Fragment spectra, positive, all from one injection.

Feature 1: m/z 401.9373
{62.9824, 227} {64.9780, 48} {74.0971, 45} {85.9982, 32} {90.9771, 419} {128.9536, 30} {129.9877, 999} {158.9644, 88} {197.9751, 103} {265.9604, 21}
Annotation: Likely inorganic or metal-containing ion. Eluted at 12.1 min.

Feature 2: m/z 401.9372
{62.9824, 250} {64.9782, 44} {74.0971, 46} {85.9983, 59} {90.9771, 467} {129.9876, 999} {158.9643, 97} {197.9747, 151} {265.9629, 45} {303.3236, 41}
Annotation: Likely inorganic or metal-containing ion. Eluted at 12.2 min.

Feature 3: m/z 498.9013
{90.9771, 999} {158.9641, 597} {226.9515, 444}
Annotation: Probably not a sample metabolite as such: salt cluster ion, C7H3O10F6Na6+. Eluted at 12.0 min.

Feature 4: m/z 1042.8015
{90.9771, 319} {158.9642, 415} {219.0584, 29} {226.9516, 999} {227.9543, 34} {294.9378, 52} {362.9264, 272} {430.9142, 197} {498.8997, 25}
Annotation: Probably not a sample metabolite as such: salt cluster ion, C15H11O26F6Na14+. Eluted at 12.1 min.

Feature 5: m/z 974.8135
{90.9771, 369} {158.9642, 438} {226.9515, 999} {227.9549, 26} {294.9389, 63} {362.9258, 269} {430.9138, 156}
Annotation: Probably not a sample metabolite as such: salt cluster ion, C14H10O24F6Na13+. Eluted at 12.1 min.

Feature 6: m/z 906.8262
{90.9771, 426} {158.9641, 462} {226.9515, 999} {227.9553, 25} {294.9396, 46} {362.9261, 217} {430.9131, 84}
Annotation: Probably not a sample metabolite as such: salt cluster ion, C13H13O26Na14+. A better scan would help confirm this. Eluted at 12.1 min.

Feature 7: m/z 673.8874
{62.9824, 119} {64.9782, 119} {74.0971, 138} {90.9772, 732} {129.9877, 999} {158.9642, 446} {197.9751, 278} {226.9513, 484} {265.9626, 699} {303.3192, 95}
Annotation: Likely inorganic or metal-containing ion. Eluted at 12.1 min.

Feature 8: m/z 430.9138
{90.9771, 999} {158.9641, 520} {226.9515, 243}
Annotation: Probably not a sample metabolite as such: salt cluster ion, C6H6O12Na7+. Eluted at 12.0 min.

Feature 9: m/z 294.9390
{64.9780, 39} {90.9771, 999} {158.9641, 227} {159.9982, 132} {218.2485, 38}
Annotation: Likely inorganic or metal-containing ion. Eluted at 12.1 min.

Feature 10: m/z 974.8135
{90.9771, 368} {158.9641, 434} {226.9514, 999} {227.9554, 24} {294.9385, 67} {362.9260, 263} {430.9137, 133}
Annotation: Probably not a sample metabolite as such: salt cluster ion, C14H10O24F6Na13+. Eluted at 12.2 min.

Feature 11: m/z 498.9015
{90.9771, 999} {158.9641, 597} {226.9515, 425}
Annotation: Probably not a sample metabolite as such: salt cluster ion, C7H3O10F6Na6+. Eluted at 12.1 min.

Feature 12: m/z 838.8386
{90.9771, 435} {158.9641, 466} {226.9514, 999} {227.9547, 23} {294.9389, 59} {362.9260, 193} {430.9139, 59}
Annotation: Probably not a sample metabolite as such: salt cluster ion, C12H8O20F6Na11+. A better scan would help confirm this. Eluted at 12.2 min.

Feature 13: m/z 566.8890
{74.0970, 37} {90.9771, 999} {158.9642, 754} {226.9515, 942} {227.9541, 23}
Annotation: Likely inorganic or metal-containing ion. Eluted at 12.1 min.

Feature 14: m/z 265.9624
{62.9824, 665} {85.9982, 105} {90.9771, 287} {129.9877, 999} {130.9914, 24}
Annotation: Likely inorganic or metal-containing ion. Eluted at 12.1 min.

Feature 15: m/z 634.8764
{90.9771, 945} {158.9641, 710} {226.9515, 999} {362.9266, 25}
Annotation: Likely inorganic or metal-containing ion. Eluted at 12.1 min.

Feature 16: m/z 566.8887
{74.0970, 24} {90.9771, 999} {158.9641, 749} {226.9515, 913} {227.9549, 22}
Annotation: Likely inorganic or metal-containing ion. Eluted at 12.2 min.

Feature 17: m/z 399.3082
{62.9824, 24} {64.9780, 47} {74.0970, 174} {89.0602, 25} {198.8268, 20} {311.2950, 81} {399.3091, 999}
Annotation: Low-mass fragments fit 89.0602 C4H9O2+, 74.0970 C4H12N+. Formula: undetermined. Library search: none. Eluted at 12.1 min.

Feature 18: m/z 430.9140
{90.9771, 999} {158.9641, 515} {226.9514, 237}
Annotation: Probably not a sample metabolite as such: salt cluster ion, C6H6O12Na7+. Eluted at 12.1 min.

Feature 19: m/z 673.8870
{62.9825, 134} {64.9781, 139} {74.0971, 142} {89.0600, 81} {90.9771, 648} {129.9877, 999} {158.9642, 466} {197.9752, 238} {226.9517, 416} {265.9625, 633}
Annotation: Likely inorganic or metal-containing ion. Eluted at 12.0 min.

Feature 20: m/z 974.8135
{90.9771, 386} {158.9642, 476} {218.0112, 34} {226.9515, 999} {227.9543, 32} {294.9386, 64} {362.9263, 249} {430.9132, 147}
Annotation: Probably not a sample metabolite as such: salt cluster ion, C14H10O24F6Na13+. Eluted at 12.0 min.

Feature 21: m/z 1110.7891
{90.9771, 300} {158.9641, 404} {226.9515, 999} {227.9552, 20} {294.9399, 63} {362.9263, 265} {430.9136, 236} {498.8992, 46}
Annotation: Probably not a sample metabolite as such: salt cluster ion, C16H12O28F6Na15+. Eluted at 12.1 min.

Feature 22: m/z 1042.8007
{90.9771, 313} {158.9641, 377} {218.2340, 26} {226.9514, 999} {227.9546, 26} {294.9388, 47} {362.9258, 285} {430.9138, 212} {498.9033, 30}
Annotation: Probably not a sample metabolite as such: salt cluster ion, C15H11O26F6Na14+. Eluted at 12.0 min.

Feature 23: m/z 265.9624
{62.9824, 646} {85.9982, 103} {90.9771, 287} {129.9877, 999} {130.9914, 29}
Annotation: Likely inorganic or metal-containing ion. Eluted at 12.0 min.

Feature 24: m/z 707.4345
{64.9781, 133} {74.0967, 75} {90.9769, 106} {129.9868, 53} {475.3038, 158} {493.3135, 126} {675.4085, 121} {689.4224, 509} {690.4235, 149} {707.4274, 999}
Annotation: Losses from the precursor: CH4O to 675.4085. Low-mass fragments fit 74.0967 C4H12N+. Formula: undetermined. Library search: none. Eluted at 12.0 min.

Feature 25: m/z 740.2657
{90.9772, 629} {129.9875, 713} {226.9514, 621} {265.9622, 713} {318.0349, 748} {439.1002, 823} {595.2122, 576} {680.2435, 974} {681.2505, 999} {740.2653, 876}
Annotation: Formula: undetermined. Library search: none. Eluted at 12.0 min.

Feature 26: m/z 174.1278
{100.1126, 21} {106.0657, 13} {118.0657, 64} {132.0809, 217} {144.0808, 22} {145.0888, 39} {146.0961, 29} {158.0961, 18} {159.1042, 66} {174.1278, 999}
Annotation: [M+H]+ of C12H15N; probably 2,2,4-Trimethyl-1,2-dihydroquinoline, CC1=CC(C)(C)Nc2ccccc21 or a near isomer. Likely class: Quinolines and derivatives. Eluted at 12.2 min.
Possible structures for C12H15N [M+H]+ (probability): 2,2,4-Trimethyl-1,2-dihydroquinoline, CC1=CC(C)(C)Nc2ccccc21, p=0.47; not listed, p=0.53
Fragment ions: 174.1278 precursor; 159.1042 C11H13N+•; 158.0961 C11H12N+ (loss of CH4); 146.0961 C10H12N+ (loss of C2H4); 145.0888 C10H11N+•; 144.0808 C10H10N+ (loss of C2H6); 132.0809 C9H10N+ (loss of C3H6); 118.0657 C8H8N+ (loss of C4H8); 106.0657 C7H8N+ (loss of C5H8)

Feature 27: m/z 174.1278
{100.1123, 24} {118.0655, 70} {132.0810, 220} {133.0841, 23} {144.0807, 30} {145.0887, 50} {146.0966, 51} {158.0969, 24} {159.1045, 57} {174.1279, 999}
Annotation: [M+H]+ of C12H15N; probably 2,2,4-Trimethyl-1,2-dihydroquinoline, CC1=CC(C)(C)Nc2ccccc21 or a near isomer. Likely class: Quinolines and derivatives. Eluted at 12.0 min.
Possible structures for C12H15N [M+H]+ (probability): 2,2,4-Trimethyl-1,2-dihydroquinoline, CC1=CC(C)(C)Nc2ccccc21, p=0.47; not listed, p=0.53
Fragment ions: 174.1279 precursor; 159.1045 C11H13N+•; 158.0969 C11H12N+ (loss of CH4); 146.0966 C10H12N+ (loss of C2H4); 145.0887 C10H11N+•; 144.0807 C10H10N+ (loss of C2H6); 132.0810 C9H10N+ (loss of C3H6); 118.0655 C8H8N+ (loss of C4H8)

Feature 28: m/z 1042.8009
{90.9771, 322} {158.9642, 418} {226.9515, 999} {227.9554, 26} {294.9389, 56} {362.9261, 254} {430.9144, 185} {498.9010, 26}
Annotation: Probably not a sample metabolite as such: salt cluster ion, C15H11O26F6Na14+. Eluted at 12.2 min.

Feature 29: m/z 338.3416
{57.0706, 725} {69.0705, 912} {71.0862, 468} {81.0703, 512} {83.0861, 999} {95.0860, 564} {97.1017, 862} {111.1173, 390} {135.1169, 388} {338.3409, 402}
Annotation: Ion C22H44NO+, likely [M+H]+ of C22H43NO; structure open. Likely class: Fatty Acyls. Eluted at 12.0 min.
Fragment ions: 338.3409 precursor; 135.1169 C10H15+; 111.1173 C8H15+; 97.1017 C7H13+; 95.0860 C7H11+; 83.0861 C6H11+; 81.0703 C6H9+; 71.0862 C5H11+; 69.0705 C5H9+; 57.0706 C4H9+

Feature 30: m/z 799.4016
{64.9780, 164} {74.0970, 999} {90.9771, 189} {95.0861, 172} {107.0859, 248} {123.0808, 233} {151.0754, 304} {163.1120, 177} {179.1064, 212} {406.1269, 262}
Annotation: Best ion formula, uncertain: C42H59N2O13+. Eluted at 12.0 min.
Fragment ions: 406.1269 C20H22O9+•; 179.1064 C11H15O2+; 163.1120 C11H15O+; 151.0754 C9H11O2+; 123.0808 C8H11O+; 107.0859 C8H11+; 95.0861 C7H11+; 74.0970 C4H12N+

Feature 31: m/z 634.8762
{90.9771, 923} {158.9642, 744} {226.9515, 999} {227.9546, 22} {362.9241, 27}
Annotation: Likely inorganic or metal-containing ion. Eluted at 12.0 min.

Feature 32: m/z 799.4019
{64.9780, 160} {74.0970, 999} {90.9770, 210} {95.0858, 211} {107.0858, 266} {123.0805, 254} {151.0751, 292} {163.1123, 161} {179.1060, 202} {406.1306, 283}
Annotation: Best ion formula, uncertain: C42H59N2O13+. Eluted at 12.1 min.
Fragment ions: 179.1060 C11H15O2+; 163.1123 C11H15O+; 151.0751 C9H11O2+; 123.0805 C8H11O+; 107.0858 C8H11+; 95.0858 C7H11+; 74.0970 C4H12N+

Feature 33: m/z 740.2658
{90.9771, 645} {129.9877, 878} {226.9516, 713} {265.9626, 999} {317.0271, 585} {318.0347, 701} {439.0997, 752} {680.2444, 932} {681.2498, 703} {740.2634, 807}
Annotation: Losses from the precursor: C2H4O2 to 680.2444. Formula: undetermined. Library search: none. Eluted at 12.1 min.

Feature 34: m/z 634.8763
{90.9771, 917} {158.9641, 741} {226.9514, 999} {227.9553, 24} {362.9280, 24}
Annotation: Likely inorganic or metal-containing ion. Eluted at 12.2 min.

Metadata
MS platform: Q Exactive HF
Preparation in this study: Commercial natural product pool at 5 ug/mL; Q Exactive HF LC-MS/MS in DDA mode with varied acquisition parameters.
This injection: dose: 5 ug/mL; method: DDA, isolation window setting 3; material: commercial natural products pool
Study: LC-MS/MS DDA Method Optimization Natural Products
Tags: Natural compounds, Parameters, DDA
Accession: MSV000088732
